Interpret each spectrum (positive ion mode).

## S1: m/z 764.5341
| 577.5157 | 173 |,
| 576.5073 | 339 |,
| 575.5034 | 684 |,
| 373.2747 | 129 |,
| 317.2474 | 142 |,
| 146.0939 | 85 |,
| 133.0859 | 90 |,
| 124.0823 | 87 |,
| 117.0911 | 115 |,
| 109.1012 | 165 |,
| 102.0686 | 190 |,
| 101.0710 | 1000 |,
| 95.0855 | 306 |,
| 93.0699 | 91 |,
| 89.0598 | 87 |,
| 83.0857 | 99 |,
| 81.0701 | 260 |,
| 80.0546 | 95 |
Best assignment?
Low-mass fragments fit 117.0911 C6H13O2+, 109.1012 C8H13+, 101.0710 C4H9N2O+, 95.0855 C7H11+, 93.0699 C7H9+, 89.0598 C4H9O2+, 83.0857 C6H11+, 81.0701 C6H9+. tR 5.8 min.

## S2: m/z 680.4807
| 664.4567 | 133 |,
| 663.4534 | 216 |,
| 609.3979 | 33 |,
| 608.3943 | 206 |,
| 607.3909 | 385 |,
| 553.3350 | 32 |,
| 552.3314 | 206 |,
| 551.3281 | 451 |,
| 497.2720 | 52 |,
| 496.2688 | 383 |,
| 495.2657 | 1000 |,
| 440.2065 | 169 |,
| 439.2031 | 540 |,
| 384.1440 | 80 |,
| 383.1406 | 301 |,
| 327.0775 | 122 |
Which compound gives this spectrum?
Likely Tris(2,4-di-tert-butylphenyl)phosphate, CC(C)(C)c1ccc(OP(=O)(Oc2ccc(C(C)(C)C)cc2C(C)(C)C)Oc2ccc(C(C)(C)C)cc2C(C)(C)C)c(C(C)(C)C)c1 (C42H63O4P, [M+NH4]+). tR 5.9 min.
Peak assignments: 327.0775 C18H16O4P+; 383.1406 C22H24O4P+; 439.2031 C26H32O4P+; 495.2657 C30H40O4P+; 551.3281 C34H48O4P+; 607.3909 C38H56O4P+ (loss of C4H11N); 663.4534 C42H64O4P+ (loss of NH3)
Candidates for C42H63O4P [M+NH4]+, with the chance of each: 0.86 Tris(2,4-di-tert-butylphenyl)phosphate, CC(C)(C)c1ccc(OP(=O)(Oc2ccc(C(C)(C)C)cc2C(C)(C)C)Oc2ccc(C(C)(C)C)cc2C(C)(C)C)c(C(C)(C)C)c1; 0.14 none of these

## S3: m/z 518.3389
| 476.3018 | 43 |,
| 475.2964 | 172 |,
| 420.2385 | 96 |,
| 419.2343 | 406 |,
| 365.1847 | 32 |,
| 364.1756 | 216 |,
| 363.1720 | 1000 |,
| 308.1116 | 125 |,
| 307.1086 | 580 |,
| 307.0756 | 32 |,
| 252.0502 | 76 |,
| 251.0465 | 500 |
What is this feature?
Best ion formula, uncertain: C30H49NO4P+. tR 5.8 min.
Peak assignments: 251.0465 C12H12O4P+; 307.1086 C16H20O4P+; 363.1720 C20H28O4P+; 419.2343 C24H36O4P+ (loss of C6H13N); 475.2964 C28H44O4P+ (loss of C2H5N)

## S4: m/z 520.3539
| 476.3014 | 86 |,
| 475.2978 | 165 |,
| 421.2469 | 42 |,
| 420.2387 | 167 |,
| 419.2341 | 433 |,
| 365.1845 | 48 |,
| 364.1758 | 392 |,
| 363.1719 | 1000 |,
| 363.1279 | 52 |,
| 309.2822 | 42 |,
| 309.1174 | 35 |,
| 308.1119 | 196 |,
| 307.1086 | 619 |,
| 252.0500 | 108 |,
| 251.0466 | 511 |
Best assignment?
Tentatively bis(2,4-ditert-butylphenyl) ethyl phosphate, CCOP(=O)(Oc1ccc(C(C)(C)C)cc1C(C)(C)C)Oc1ccc(C(C)(C)C)cc1C(C)(C)C (C30H47O4P, [M+NH4]+). tR 5.8 min.
Peak assignments: 251.0466 C12H12O4P+; 307.1086 C16H20O4P+; 363.1719 C20H28O4P+; 419.2341 C24H36O4P+; 475.2978 C28H44O4P+ (loss of C2H7N)
Candidates for C30H47O4P [M+NH4]+, with the chance of each: 0.67 bis(2,4-ditert-butylphenyl) ethyl phosphate, CCOP(=O)(Oc1ccc(C(C)(C)C)cc1C(C)(C)C)Oc1ccc(C(C)(C)C)cc1C(C)(C)C; 0.33 none of these

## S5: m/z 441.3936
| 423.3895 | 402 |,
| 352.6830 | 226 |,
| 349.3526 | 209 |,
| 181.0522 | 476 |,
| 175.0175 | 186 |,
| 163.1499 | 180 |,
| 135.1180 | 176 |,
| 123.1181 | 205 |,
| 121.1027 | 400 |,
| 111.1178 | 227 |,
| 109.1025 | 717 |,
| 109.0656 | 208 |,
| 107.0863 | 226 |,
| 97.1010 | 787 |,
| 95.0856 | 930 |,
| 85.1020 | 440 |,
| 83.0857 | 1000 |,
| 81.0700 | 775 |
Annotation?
Tentative formulas, best first: C27H53O4+ 0.70. The first would be C27H52O4 as [M+H]+. Under C27H53O4+: main product ions: 111.1178 C8H15+, 109.0656 C7H9O+, 107.0863 C8H11+, 97.1010 C7H13+, 95.0856 C7H11+, 85.1020 C6H13+, 83.0857 C6H11+, 81.0700 C6H9+. tR 5.9 min.

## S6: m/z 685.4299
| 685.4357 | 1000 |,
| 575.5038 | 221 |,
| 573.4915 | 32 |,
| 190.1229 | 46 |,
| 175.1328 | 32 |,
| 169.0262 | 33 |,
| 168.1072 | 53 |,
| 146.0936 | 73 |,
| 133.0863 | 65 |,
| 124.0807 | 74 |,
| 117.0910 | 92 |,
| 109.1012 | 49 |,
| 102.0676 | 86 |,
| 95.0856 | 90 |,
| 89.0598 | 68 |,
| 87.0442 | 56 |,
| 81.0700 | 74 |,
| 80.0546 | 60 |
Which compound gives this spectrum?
Low-mass fragments fit 133.0863 C6H13O3+, 109.1012 C8H13+, 95.0856 C7H11+, 89.0598 C4H9O2+, 87.0442 C4H7O2+, 81.0700 C6H9+. Often a marker: 133.0863 (polyethylene glycol unit), 89.0598 (polyethylene glycol unit); isomers are possible. tR 5.9 min.

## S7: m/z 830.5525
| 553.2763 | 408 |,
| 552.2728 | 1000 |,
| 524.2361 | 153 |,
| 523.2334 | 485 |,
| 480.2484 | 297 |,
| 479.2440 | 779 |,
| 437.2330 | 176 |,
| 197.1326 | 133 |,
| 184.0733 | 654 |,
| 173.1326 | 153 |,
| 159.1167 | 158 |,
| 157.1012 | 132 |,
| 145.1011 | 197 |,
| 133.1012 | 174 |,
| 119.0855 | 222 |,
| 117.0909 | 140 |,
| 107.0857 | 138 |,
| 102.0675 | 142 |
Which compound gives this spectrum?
Low-mass fragments fit 173.1326 C13H17+, 159.1167 C12H15+, 157.1012 C12H13+, 145.1011 C11H13+, 133.1012 C10H13+, 119.0855 C9H11+, 107.0857 C8H11+. tR 5.8 min.

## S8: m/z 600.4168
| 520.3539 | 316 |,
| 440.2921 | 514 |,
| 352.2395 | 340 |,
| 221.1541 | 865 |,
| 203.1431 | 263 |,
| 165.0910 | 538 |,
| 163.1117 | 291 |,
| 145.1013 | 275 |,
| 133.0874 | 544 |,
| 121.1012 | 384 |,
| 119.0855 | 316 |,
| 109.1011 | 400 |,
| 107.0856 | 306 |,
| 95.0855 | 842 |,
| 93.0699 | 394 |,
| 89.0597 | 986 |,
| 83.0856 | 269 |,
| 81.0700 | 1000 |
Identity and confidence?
Low-mass fragments fit 145.1013 C11H13+, 121.1012 C9H13+, 119.0855 C9H11+, 109.1011 C8H13+, 107.0856 C8H11+, 95.0855 C7H11+, 93.0699 C7H9+, 89.0597 C4H9O2+, 83.0856 C6H11+, 81.0700 C6H9+. Often a marker: 89.0597 (polyethylene glycol unit); isomers are possible. tR 5.8 min.

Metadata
Organism or sample type: Zea mays with Bacillus subtilis
Instrument: Q-Exactive
Preparation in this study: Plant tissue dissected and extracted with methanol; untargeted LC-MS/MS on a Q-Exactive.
Extract: methanol
Material: corn plant tissue
Treatment: Bacillus subtilis inoculation
Study: Corn-Bacillus Interaction V
Repository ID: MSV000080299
